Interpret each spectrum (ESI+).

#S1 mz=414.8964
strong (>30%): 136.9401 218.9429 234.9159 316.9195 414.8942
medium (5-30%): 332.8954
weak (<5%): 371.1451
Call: Likely inorganic or metal-containing ion. (p = 0.80). tR 26 s.

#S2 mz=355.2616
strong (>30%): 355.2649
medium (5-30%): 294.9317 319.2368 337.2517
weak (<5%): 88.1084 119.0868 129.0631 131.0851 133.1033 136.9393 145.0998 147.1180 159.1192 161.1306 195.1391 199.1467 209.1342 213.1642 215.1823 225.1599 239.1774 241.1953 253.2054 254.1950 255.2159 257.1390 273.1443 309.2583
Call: Ion formula probably C24H35O2+. tR 28 s.

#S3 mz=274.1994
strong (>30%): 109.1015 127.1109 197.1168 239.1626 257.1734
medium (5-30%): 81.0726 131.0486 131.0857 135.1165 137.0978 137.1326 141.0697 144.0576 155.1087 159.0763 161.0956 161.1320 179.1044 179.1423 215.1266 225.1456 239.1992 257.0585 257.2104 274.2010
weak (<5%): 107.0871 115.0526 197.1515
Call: Precursor loses NH3 to 257.1734, H2O + NH3 to 239.1626, C3H9N to 215.1266. Formula candidates: C14H28NO4+, score 0.69. If C14H28NO4+: fragment formulas: 257.1734 C14H25O4+, 215.1266 C11H19O4+, 197.1168 C11H17O3+, 179.1423 C12H19O+, 161.1320 C12H17+, 161.0956 C11H13O+, 141.0697 C11H9+, 137.1326 C10H17+, 135.1165 C10H15+, 131.0857 C10H11+, 131.0486 C9H7O+, 127.1109 C8H15O+, 109.1015 C8H13+. tR 31 s.

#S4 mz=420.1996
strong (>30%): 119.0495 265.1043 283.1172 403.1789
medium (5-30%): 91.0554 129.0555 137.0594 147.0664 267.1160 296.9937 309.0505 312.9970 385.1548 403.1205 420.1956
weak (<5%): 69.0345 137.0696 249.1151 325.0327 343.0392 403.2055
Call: By mass alone: 129.0555 C6H9O3+, 91.0554 C7H7+. tR 31 s.

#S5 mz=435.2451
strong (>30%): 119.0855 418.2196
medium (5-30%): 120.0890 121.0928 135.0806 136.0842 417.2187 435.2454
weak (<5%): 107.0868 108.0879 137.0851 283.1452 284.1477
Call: Precursor loses NH3 to 418.2196. By mass alone: 119.0855 C9H11+. tR 36 s.

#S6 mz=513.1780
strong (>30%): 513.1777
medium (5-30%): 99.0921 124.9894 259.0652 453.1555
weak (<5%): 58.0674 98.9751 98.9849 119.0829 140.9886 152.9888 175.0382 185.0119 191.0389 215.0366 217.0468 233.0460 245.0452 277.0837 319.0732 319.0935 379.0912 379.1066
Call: Precursor loses C2H4O2 to 453.1555. By mass alone: 99.0921 C5H11N2+. tR 36 s.

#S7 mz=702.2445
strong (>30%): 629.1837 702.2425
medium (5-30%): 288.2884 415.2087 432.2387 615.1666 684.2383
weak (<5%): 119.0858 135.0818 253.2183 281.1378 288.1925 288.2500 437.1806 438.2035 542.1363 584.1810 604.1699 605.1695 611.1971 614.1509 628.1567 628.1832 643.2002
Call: Precursor loses H2O to 684.2383. By mass alone: 119.0858 C9H11+. tR 43 s.

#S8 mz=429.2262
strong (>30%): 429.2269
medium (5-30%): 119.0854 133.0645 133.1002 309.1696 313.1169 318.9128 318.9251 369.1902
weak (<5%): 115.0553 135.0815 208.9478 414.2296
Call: By mass alone: 135.0815 C9H11O+, 119.0854 C9H11+, 115.0553 C9H7+. tR 44 s.

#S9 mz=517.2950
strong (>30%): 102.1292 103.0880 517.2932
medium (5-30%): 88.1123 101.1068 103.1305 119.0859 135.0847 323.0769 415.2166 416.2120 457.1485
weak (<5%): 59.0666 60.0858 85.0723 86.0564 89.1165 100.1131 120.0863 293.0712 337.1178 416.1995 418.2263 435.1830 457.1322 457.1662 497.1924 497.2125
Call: By mass alone: 119.0859 C9H11+, 101.1068 C5H13N2+, 100.1131 C6H14N+, 88.1123 C5H14N+. tR 47 s.

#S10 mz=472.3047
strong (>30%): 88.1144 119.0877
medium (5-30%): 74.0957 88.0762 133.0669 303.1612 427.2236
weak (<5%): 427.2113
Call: By mass alone: 88.0762 C4H10NO+, 74.0957 C4H12N+. tR 56 s.

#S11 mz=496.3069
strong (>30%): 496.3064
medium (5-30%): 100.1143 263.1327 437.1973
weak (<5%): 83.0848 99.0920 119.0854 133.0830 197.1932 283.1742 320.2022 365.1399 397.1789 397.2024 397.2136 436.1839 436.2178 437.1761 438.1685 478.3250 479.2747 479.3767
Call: By mass alone: 119.0854 C9H11+, 99.0920 C5H11N2+, 83.0848 C6H11+. tR 56 s.

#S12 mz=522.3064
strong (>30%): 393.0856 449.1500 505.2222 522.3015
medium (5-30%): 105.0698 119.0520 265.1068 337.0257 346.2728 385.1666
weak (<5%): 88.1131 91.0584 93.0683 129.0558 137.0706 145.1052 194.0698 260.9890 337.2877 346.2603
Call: Precursor loses C6H8O6 to 346.2728. By mass alone: 105.0698 C8H9+. tR 56 s.

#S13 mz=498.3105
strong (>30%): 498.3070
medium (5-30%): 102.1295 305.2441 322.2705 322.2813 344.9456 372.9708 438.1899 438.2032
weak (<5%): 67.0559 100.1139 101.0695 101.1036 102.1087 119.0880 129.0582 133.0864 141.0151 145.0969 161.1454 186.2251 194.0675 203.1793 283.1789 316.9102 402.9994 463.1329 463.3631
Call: Precursor loses C6H8O6 to 322.2813. By mass alone: 145.0969 C6H13N2O2+, 133.0864 C6H13O3+. tR 59 s.

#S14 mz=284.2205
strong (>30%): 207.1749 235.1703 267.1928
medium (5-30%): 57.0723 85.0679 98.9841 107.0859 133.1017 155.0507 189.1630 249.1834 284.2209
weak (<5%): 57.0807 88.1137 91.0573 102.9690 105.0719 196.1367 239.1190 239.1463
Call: By mass alone: 107.0859 C8H11+. tR 64 s.

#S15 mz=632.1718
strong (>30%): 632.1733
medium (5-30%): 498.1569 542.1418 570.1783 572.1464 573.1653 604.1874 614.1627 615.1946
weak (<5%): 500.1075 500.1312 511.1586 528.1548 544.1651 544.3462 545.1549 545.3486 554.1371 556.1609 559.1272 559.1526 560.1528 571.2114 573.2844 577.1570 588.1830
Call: Precursor loses H2O to 614.1627, CO2 to 588.1830. tR 70 s.

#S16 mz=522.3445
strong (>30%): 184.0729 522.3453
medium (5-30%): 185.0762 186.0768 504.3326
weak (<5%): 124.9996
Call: Ion formula probably C26H51NO7P+. What was isolated is the M+2 isotope of that ion. (p = 0.60). tR 72 s.

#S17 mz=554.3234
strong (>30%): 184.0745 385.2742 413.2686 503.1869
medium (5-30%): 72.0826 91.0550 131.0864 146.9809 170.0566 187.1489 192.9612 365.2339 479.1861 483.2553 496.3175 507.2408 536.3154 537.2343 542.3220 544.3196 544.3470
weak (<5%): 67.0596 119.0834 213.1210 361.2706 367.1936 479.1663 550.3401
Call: A weak lead: LPE 24:6, C29H48NO7P, [M+H]+. (p = 0.59). tR 75 s.
Peak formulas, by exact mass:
m/z 91.0550 C7H7+
m/z 131.0864 C10H11+
m/z 170.0566 C8H10O4+•
m/z 184.0745 C5H15NO4P+
m/z 187.1489 C14H19+
m/z 496.3175 C27H47NO5P+ (C2H2O2 lost)
m/z 536.3154 C29H47NO6P+ (H2O lost)

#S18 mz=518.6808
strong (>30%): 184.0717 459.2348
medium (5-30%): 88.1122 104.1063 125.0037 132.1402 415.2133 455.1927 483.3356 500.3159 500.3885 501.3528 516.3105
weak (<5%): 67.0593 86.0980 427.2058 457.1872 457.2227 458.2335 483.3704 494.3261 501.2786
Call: By mass alone: 104.1063 C5H14NO+, 88.1122 C5H14N+. tR 78 s.

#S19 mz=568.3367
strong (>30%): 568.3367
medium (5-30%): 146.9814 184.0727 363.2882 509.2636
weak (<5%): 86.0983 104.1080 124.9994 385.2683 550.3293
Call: Likely the lipid LPC 22:6 (C30H50NO7P, [M+H]+). This scan alone may not settle the call. (p = 0.77). tR 84 s.
Peak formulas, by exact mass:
m/z 184.0727 C5H15NO4P+
m/z 363.2882 C23H39O3+
m/z 509.2636 C27H42O7P+ (C3H9N lost)
m/z 550.3293 C30H49NO6P+ (H2O lost)
m/z 568.3367 C30H51NO7P+ (precursor)

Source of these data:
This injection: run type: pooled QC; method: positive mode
Study: Metabolomics Workbench ST000674 - GNPS - Bmal1-ethanol based diet and liver injury
